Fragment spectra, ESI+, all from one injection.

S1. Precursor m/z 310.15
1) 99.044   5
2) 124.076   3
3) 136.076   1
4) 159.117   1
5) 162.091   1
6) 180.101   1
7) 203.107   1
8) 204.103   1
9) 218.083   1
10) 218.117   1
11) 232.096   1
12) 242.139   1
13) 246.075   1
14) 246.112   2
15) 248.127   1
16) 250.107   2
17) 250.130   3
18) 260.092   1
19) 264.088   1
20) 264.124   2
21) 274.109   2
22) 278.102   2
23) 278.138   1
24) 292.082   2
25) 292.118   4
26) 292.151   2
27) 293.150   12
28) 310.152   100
Fragments with one fitting formula: 99.044 C5H7O2+. Formula: undetermined. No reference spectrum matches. Elutes at 4.0 min.

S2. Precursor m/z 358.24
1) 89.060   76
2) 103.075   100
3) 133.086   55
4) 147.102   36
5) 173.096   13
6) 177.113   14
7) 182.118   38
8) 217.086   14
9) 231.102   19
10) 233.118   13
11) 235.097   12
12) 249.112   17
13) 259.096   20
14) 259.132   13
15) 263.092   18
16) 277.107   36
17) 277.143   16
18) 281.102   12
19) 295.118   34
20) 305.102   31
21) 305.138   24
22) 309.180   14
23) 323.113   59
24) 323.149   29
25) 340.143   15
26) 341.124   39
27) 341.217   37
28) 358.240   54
Fragments with one fitting formula: 147.102 C7H15O3+, 133.086 C6H13O3+, 103.075 C5H11O2+, 89.060 C4H9O2+. Often a marker: 133.086 (polyethylene glycol unit), 89.060 (polyethylene glycol unit); isomers are possible. Formula: undetermined. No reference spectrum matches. Elutes at 4.0 min.

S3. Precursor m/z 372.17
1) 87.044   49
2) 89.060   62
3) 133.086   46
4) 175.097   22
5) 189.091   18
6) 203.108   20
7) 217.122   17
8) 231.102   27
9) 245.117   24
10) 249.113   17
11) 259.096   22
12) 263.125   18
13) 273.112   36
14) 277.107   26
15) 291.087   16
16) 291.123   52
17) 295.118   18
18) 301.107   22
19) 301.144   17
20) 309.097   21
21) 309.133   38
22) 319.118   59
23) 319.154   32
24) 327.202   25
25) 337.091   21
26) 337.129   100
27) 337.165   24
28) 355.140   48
Reads as calcium adduct ion (CaC16H30NO6+). Confidence 0.80. Elutes at 4.0 min.

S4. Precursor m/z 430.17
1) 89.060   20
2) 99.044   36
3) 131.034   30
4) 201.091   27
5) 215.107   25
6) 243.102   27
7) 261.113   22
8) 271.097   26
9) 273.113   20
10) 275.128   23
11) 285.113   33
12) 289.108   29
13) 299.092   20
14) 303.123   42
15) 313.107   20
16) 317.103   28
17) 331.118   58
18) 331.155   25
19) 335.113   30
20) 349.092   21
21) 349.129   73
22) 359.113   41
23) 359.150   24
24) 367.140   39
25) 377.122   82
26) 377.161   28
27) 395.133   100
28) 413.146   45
Fragments with one fitting formula: 131.034 C5H7O4+, 99.044 C5H7O2+, 89.060 C4H9O2+. Often a marker: 89.060 (polyethylene glycol unit); isomers are possible. Formula: undetermined. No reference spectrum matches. Elutes at 3.9 min.

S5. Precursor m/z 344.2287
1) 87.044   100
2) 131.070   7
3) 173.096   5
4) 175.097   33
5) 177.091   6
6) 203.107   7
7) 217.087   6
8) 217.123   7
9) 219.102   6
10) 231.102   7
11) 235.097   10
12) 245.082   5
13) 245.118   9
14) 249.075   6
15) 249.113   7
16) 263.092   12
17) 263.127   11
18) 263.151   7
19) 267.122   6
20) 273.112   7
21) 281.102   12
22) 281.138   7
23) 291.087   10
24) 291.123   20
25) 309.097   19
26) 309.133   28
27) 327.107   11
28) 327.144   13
Fragments with one fitting formula: 131.070 C6H11O3+, 87.044 C4H7O2+. Formula: undetermined. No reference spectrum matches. Elutes at 4.0 min.

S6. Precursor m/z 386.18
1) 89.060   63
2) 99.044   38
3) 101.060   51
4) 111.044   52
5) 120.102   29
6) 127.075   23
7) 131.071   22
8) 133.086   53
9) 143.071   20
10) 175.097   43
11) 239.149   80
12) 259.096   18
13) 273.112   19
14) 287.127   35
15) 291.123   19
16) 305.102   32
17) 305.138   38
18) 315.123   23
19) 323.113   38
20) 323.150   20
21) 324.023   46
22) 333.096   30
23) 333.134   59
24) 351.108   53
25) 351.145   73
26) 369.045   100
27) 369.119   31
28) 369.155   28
Fragments with one fitting formula: 143.071 C7H11O3+, 133.086 C6H13O3+, 131.071 C6H11O3+, 127.075 C7H11O2+, 120.102 C5H14NO2+, 111.044 C6H7O2+, 101.060 C5H9O2+, 99.044 C5H7O2+, 89.060 C4H9O2+. Often a marker: 133.086 (polyethylene glycol unit), 89.060 (polyethylene glycol unit); isomers are possible. Formula: undetermined. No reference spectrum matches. Elutes at 4.0 min.

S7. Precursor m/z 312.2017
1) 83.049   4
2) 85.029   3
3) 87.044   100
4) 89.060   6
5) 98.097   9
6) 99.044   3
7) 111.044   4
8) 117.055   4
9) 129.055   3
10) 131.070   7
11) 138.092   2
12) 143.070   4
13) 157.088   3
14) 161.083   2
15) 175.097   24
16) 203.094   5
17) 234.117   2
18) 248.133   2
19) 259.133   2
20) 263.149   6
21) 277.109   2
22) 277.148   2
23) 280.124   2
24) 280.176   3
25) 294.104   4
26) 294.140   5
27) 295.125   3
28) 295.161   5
Fragments with one fitting formula: 98.097 C6H12N+, 89.060 C4H9O2+, 87.044 C4H7O2+. Formula: undetermined. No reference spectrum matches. Elutes at 4.0 min.

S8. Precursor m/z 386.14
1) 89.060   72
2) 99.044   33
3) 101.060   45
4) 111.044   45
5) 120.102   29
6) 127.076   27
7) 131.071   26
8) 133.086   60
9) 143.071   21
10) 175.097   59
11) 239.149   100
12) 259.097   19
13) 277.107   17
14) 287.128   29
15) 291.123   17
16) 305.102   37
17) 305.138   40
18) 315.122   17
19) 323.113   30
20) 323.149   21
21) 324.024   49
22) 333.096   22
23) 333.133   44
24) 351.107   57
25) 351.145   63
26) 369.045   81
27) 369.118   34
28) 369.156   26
Fragments with one fitting formula: 143.071 C7H11O3+, 133.086 C6H13O3+, 131.071 C6H11O3+, 127.076 C7H11O2+, 120.102 C5H14NO2+, 111.044 C6H7O2+, 101.060 C5H9O2+, 99.044 C5H7O2+, 89.060 C4H9O2+. Often a marker: 133.086 (polyethylene glycol unit), 89.060 (polyethylene glycol unit); isomers are possible. Formula: undetermined. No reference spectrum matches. Elutes at 4.0 min.

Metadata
Source given for the study: environmental samples
Instrument: Q Exactive
Preparation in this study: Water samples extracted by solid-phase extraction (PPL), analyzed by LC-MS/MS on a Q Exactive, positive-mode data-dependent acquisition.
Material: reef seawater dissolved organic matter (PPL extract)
Setting: coral reef, Moorea
Extract: solid-phase extraction (PPL)
Dataset: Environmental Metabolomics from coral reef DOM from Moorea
